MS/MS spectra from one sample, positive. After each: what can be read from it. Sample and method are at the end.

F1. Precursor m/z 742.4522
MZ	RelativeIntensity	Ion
742.451	37	precursor
626.374	12
625.371	32	C33H49N6O6+
597.375	16	C32H49N6O5+
513.287	10
512.283	27	C22H38N7O7+
484.287	28	C21H38N7O6+
474.275	21
473.272	66	C20H37N6O7+
442.306	25
441.302	88
437.198	27
409.203	23	C14H29N6O8+
399.197	27	C27H27O3+
371.201	14	C26H27O2+
370.204	11	C11H28N7O7+
338.125	29	C17H16N5O3+
324.218	42
302.138	25	C17H20NO4+
284.127	26	C15H16N4O2+•
263.126	12	C11H15N6O2+
245.113	21	C10H17N2O5+
231.154	31
229.139	56
217.117	21
212.130	13
211.127	100
197.110	12
189.068	23
183.130	78
169.113	47
155.059	54	C10H7N2+
127.061	19	C4H7N4O+
120.055	11	C6H6N3+
86.065	11
70.032	16
-> Tentative composition C38H60N7O8+. This spectrum alone may not be enough to confirm it. Estimated probability 0.50. Elutes at 3.6 min.
Possible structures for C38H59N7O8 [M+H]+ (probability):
- 0.11 CCC(C)C(NC(=O)C(NC(=O)C1CCCN1C(=O)C(Cc1ccccc1)NC(=O)C1CCCN1C(=O)CN)C(C)CC)C(=O)NC(C(=O)O)C(C)C
- 0.06 CCC(C)C(NC(=O)C1CCCN1C(=O)C(Cc1ccccc1)NC(=O)C1CCCN1C(=O)CN)C(=O)NC(CC(C)C)C(=O)NC(C(=O)O)C(C)C
- 0.83 none of these

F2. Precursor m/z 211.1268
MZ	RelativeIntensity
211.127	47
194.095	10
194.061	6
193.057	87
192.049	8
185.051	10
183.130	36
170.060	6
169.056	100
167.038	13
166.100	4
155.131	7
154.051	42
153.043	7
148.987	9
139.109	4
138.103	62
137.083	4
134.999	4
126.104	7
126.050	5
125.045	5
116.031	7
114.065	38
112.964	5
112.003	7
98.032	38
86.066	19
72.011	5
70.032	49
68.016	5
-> Unassigned. Elutes at 4.0 min.

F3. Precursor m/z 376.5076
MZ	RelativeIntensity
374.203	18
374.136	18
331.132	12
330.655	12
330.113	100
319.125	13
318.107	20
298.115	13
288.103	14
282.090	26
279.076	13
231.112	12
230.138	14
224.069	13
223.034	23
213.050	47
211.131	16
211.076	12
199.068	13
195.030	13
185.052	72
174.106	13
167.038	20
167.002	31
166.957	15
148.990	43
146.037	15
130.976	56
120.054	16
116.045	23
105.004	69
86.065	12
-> Likely inorganic or metal-containing ion. This scan alone may not settle the call. Estimated probability 0.78. Elutes at 4.1 min.

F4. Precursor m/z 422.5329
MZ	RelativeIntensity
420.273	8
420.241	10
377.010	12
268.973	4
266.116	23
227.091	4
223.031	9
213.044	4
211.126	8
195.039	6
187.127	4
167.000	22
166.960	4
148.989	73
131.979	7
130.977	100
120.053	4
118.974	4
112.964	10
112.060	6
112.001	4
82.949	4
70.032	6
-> Likely inorganic or metal-containing ion. Estimated probability 0.80. Elutes at 4.1 min.

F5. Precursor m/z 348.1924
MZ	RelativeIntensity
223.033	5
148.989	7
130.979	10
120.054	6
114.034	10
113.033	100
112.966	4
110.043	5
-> Tentative composition C18H26N3O4+. Another ion of the same compound would help confirm this. Elutes at 4.2 min.

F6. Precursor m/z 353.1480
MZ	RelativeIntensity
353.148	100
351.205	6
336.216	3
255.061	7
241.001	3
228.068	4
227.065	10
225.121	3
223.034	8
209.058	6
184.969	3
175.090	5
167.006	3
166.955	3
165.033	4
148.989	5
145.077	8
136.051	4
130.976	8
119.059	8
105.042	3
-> Tentative composition C18H22N2NaO4+. This scan alone may not settle the call. Elutes at 4.3 min.

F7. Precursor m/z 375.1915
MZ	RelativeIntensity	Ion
375.192	100	precursor
360.188	6
359.191	27
358.188	96	C20H26N2O4+•
345.165	3
344.167	16
343.164	60	C19H23N2O4+
320.129	2
319.126	11
302.123	7
287.099	3
212.066	3
211.062	19
195.065	4
179.033	7
154.994	5
126.996	2
-> Tentative composition C20H27N2O5+. Another ion of the same compound would help confirm this. Estimated probability 0.54. Elutes at 4.6 min.

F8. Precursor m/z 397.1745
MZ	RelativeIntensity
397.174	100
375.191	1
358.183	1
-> Tentative composition C20H26N2NaO5+. This scan alone may not settle the call. Elutes at 4.6 min.

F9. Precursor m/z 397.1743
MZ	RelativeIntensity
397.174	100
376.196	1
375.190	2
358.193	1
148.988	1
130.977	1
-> Tentative composition C20H26N2NaO5+. This scan alone may not settle the call. Elutes at 4.6 min.

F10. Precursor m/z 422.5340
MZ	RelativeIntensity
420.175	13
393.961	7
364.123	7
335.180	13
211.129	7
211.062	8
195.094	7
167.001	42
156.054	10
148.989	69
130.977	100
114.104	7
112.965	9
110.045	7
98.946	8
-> Likely inorganic or metal-containing ion. Estimated probability 0.80. Elutes at 4.9 min.

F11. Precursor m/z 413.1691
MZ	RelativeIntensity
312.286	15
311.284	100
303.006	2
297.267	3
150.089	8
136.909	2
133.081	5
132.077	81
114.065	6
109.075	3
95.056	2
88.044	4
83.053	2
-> Tentative composition C20H26N2NaO6+. Another ion of the same compound would help confirm this. Much of the strong signal is not assigned to this ion. Elutes at 5.6 min.

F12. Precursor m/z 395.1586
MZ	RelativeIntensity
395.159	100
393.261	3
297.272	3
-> Tentative composition C20H24N2NaO5+. This scan alone may not settle the call. Elutes at 5.7 min.

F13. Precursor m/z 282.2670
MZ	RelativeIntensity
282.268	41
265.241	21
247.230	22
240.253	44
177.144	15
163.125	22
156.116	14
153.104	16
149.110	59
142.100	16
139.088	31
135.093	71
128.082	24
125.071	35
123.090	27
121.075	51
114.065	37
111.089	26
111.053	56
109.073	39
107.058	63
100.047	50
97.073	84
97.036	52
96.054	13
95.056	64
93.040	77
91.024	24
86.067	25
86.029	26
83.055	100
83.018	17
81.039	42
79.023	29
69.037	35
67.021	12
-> Neutral losses: NH3 to 265.241, H2O + NH3 to 247.230. Elutes at 6.0 min.

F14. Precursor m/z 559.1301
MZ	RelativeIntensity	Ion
559.129	100	precursor
542.334	3
503.342	2
503.278	2
502.349	4
357.057	4
355.063	2
301.205	2
301.050	2
300.051	2
286.994	3
263.123	2
225.042	4
223.044	2
211.063	6
195.063	4	C6H7N6O2+
171.042	3
-> Tentative composition C26H25ClN6NaO3S+. This scan alone may not settle the call. Estimated probability 0.69. Elutes at 6.2 min.
Possible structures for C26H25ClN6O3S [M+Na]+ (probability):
- 0.08 N#CCCN(C1CCCC1)S(=O)(=O)c1ccc(Nc2ncc3c(n2)-c2ccc(Cl)cc2NC(=O)C3)cc1
- 0.03 [C-]#[N+]CCN(C1CCCC1)S(=O)(=O)c1ccc(Nc2ncc3c(n2)-c2ccc(Cl)cc2NC(=O)C3)cc1
- 0.89 none of these

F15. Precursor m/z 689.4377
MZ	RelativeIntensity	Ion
689.441	13	precursor
686.458	2
523.475	3
521.453	4
517.422	4	C31H58NaO4+
497.443	3
496.442	5
495.437	18	C29H60NaO4+
195.989	4
194.984	100
176.972	3
163.987	4
-> Tentative composition C34H67NaO10P+. Elutes at 6.2 min.

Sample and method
Study organism: Skin microbe isolates
Acquired on: impact HD
Extract: SPE HLB, 100% MeOH elution
Setting: human skin isolate
Material: culture extract of skin isolate
Medium: TSB
Project: Human Skin Microbiome Isolates
Keywords: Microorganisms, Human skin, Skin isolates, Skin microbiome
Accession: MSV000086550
